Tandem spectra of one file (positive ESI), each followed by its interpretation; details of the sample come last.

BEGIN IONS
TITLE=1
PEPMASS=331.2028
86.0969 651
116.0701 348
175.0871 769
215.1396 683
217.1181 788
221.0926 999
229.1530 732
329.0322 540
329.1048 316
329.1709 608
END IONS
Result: Fragments with one fitting formula: 116.0701 C5H10NO2+, 86.0969 C5H12N+. Eluted at 114 s.

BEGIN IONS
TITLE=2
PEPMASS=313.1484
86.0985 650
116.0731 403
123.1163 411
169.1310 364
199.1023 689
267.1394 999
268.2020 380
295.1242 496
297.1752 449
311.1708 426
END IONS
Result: Not annotated. Eluted at 126 s.

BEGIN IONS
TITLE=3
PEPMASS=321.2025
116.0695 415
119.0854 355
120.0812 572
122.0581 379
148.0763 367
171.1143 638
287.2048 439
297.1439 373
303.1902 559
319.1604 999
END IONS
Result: Fragments with one fitting formula: 120.0812 C8H10N+, 119.0854 C9H11+, 116.0695 C5H10NO2+. Eluted at 142 s.

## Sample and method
Organism or sample type: Mus musculus
MS platform: maXis
Preparation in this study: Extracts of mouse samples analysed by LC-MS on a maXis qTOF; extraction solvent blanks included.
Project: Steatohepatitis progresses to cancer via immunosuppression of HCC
